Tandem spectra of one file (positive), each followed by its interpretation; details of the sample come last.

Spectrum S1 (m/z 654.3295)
m/z 654.330 <18> (C33H54NO8P2+ (precursor)) | 637.302 <100> (C33H51O8P2+ (loss of NH3)) | 581.242 <34> (C29H43O8P2+ (loss of C4H11N)) | 525.179 <8> (C25H35O8P2+) | 469.117 <1> | 393.084 <2> | 337.023 <2>
Result: Tentatively CC(C)(C)c1ccc(OP2(=O)OCC3(CO2)COP(=O)(Oc2ccc(C(C)(C)C)cc2C(C)(C)C)OC3)c(C(C)(C)C)c1 (C33H50O8P2, [M+NH4]+). Observed at 2.7 min.
Chance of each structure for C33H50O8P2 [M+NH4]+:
CC(C)(C)c1ccc(OP2(=O)OCC3(CO2)COP(=O)(Oc2ccc(C(C)(C)C)cc2C(C)(C)C)OC3)c(C(C)(C)C)c1: 0.63
not listed: 0.37

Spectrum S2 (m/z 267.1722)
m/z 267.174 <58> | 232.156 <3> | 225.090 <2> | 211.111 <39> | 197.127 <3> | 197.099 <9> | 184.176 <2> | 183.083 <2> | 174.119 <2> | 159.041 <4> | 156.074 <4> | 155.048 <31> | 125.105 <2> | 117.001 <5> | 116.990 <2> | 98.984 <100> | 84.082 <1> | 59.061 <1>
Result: Formula candidates: C12H28O4P+ (54% of fragment height). Precursor loses C4H8 to 211.111. Observed at 1.2 min.

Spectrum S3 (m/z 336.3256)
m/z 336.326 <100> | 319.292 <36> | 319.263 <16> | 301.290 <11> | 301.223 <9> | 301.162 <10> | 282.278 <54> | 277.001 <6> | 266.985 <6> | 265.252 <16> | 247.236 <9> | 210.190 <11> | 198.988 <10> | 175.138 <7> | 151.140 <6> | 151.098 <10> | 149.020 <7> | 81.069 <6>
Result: Tentative composition C22H42NO+. Observed at 2.7 min.

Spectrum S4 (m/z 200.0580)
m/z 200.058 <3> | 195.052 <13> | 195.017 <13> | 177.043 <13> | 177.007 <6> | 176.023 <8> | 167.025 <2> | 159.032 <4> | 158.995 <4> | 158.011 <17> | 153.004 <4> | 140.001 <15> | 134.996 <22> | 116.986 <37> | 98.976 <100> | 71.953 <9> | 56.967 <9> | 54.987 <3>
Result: Probably not a sample metabolite as such: calcium adduct ion, CaC7H14NO3+. Observed at 1.0 min.

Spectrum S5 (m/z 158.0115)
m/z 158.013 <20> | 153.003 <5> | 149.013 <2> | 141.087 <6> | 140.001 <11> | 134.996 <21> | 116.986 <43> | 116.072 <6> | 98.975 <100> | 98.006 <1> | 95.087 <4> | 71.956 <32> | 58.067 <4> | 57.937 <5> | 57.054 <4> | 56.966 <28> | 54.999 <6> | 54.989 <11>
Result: Reads as inorganic or metal-containing ion. Observed at 2.4 min.

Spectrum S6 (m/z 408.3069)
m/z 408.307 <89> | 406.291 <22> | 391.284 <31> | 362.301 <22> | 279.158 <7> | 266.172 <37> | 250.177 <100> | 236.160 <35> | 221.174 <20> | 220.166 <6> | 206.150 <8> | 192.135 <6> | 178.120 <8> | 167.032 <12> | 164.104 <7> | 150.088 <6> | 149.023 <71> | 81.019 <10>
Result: Tentative composition C24H42NO4+. A better scan would help confirm this. Observed at 3.1 min.

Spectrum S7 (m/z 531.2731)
m/z 531.273 <100> (C33H39O6+ (precursor)) | 411.178 <4> (C24H27O6+) | 397.202 <5> (C24H29O5+) | 307.114 <2> (C16H19O6+) | 263.127 <3> (C15H19O4+) | 235.145 <3> | 133.064 <8> (C9H9O+) | 119.085 <40> (C9H11+) | 117.069 <1> | 59.066 <1>
Result: Tentative composition C33H39O6+. This ion alone may not settle the call. Observed at 2.2 min.

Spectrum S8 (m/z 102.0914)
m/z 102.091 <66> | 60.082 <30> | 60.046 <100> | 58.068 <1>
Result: Tentative composition C5H12NO+. Observed at 2.3 min.

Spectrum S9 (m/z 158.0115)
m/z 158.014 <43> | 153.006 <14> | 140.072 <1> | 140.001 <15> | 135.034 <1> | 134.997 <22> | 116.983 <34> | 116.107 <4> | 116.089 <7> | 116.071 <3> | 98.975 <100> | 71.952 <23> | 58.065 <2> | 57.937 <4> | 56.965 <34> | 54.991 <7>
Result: Reads as inorganic or metal-containing ion. Observed at 2.8 min.

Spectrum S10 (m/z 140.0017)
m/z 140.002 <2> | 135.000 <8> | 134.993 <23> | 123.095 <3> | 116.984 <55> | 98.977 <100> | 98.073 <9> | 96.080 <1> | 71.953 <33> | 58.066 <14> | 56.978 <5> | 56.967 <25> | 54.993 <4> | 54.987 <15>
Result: Reads as inorganic or metal-containing ion. Observed at 2.6 min.

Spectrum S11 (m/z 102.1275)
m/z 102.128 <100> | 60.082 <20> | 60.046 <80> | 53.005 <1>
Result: Tentative composition C6H16N+. Observed at 2.8 min.

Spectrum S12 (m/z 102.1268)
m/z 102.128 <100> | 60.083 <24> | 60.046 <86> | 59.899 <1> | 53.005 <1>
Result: Tentative composition C6H16N+. Observed at 2.2 min.

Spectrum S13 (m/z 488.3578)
m/z 488.355 <100> (C26H50NO7+ (precursor)) | 471.332 <52> (C26H47O7+ (loss of NH3)) | 383.329 <36> | 383.289 <2> | 365.322 <2> | 359.206 <24> (C18H31O7+) | 315.179 <1> | 301.143 <2> | 277.217 <12> | 271.158 <2> | 233.189 <3> (C16H25O+) | 209.119 <3> | 177.111 <2> | 165.090 <5> (C10H13O2+) | 147.081 <2> | 133.085 <7> | 121.063 <4> (C8H9O+) | 57.073 <2>
Result: [M+NH4]+ of C26H46O7, probably CC(C)(C)CC(C)(C)c1ccc(OCCOCCOCCOCCOCCOCCO)cc1. Class: Benzene and substituted derivatives. Observed at 1.2 min.
Chance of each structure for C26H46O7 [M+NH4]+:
CC(C)(C)CC(C)(C)c1ccc(OCCOCCOCCOCCOCCOCCO)cc1: 0.76
not listed: 0.24

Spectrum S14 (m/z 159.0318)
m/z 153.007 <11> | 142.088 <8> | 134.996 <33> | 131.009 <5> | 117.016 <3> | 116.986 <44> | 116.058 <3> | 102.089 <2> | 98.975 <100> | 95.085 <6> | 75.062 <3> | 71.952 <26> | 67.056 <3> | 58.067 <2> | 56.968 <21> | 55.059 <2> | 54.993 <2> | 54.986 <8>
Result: Reads as inorganic or metal-containing ion. Observed at 2.8 min.

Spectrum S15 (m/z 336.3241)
m/z 336.324 <100> (C22H42NO+ (precursor)) | 319.296 <66> (C22H39O+ (loss of NH3)) | 301.287 <18> (C22H37+ (loss of H2O + NH3)) | 277.175 <4> | 253.126 <7> | 235.210 <4> | 219.206 <4> | 175.149 <5> (C13H19+) | 151.094 <10> | 149.131 <5> (C11H17+) | 147.117 <6> (C11H15+) | 135.116 <4> (C10H15+) | 133.099 <6> | 109.105 <4> | 95.085 <5> (C7H11+) | 81.069 <6> (C6H9+) | 59.063 <25> | 55.055 <5> (C4H7+)
Result: Tentative composition C22H42NO+. A better scan would help confirm this. Observed at 1.9 min.

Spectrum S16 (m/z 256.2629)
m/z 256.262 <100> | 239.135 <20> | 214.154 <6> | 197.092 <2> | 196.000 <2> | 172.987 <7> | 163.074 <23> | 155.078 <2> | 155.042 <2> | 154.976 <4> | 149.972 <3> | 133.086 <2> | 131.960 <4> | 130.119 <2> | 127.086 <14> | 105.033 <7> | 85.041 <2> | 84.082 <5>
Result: Tentative composition C16H34NO+. The call may need more than this one scan. Observed at 2.6 min.

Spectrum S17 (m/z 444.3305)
m/z 444.331 <100> (C24H46NO6+ (precursor)) | 427.306 <88> (C24H43O6+ (loss of NH3)) | 391.326 <2> | 391.286 <7> (C24H39O4+ (loss of 2 H2O + NH3)) | 391.209 <4> | 315.179 <67> (C16H27O6+) | 279.165 <2> | 277.214 <5> | 233.189 <7> (C16H25O+) | 209.116 <7> (C12H17O3+) | 177.113 <4> | 165.088 <9> | 149.022 <12> (C8H5O3+) | 133.085 <8> | 121.065 <7> (C8H9O+) | 119.048 <2> | 89.061 <4> | 57.075 <3>
Result: [M+NH4]+ of C24H42O6, probably CC(C)(C)CC(C)(C)c1ccc(OCCOCCOCCOCCOCCO)cc1. Observed at 1.2 min.
Chance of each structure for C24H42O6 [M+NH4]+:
CC(C)(C)CC(C)(C)c1ccc(OCCOCCOCCOCCOCCO)cc1: 0.76
not listed: 0.24

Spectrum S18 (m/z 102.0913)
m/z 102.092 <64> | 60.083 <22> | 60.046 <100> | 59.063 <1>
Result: Tentative composition C5H12NO+. Observed at 1.1 min.

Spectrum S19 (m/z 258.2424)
m/z 258.242 <100> (C15H32NO2+ (precursor)) | 241.215 <4> (C15H29O2+ (loss of NH3)) | 241.177 <2> | 241.146 <2> | 240.231 <27> (C15H30NO+ (loss of H2O)) | 230.246 <60> (C14H32NO+ (loss of CO)) | 223.169 <3> | 223.100 <1> | 213.119 <2> | 212.236 <6> (C14H30N+ (loss of CH2O2)) | 175.026 <3> | 174.131 <1> | 157.017 <2> | 127.088 <1> | 98.975 <2> | 72.045 <2> | 58.067 <2> | 57.073 <3>
Result: Tentative composition C15H32NO2+. Observed at 1.3 min.

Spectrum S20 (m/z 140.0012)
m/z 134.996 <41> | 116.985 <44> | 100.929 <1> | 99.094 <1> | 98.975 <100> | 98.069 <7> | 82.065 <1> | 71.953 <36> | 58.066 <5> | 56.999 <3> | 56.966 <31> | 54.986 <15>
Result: Reads as inorganic or metal-containing ion. Observed at 0.9 min.

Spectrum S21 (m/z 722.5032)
m/z 722.501 <100> (C37H72NO12+ (precursor)) | 705.472 <12> (C37H69O12+ (loss of NH3)) | 579.326 <1> | 546.396 <15> (C29H56NO8+) | 529.371 <6> (C29H53O8+) | 403.229 <1> (C20H35O8+) | 335.259 <1> (C21H35O3+) | 317.246 <1> | 291.231 <4> (C19H31O2+) | 247.203 <2> (C17H27O+) | 209.119 <1> | 177.111 <2> (C8H17O4+) | 165.089 <1> (C10H13O2+) | 133.085 <2> (C6H13O3+)
Result: Tentative composition C37H72NO12+. Observed at 1.4 min.

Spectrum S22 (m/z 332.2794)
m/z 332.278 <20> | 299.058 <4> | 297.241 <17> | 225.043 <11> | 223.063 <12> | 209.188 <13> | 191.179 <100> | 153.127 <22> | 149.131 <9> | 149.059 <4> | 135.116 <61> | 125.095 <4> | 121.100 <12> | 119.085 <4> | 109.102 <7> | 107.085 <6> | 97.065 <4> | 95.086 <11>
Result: Likely formula C18H34O4 ([M+NH4]+, ion C18H38NO4+). Observed at 0.9 min.

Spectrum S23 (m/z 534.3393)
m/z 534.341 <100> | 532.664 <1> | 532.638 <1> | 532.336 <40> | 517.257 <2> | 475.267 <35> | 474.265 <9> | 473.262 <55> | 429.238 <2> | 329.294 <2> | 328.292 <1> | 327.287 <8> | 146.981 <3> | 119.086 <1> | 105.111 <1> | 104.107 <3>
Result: Precursor loses C3H9N to 475.267. By mass alone: 104.107 C5H14NO+. Observed at 2.0 min.

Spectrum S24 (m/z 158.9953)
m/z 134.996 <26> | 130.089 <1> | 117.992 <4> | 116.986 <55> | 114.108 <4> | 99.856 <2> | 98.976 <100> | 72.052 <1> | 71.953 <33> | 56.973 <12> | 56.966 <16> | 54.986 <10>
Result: Reads as inorganic or metal-containing ion. Observed at 1.0 min.

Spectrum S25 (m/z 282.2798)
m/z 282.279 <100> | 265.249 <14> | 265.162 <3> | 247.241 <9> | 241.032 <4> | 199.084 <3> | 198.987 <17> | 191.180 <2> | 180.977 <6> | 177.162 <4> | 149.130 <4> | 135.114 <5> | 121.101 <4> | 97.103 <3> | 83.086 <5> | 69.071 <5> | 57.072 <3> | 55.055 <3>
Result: Tentative composition C18H36NO+. Observed at 2.7 min.

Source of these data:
Material: lipid standards
Run type: standard
Project: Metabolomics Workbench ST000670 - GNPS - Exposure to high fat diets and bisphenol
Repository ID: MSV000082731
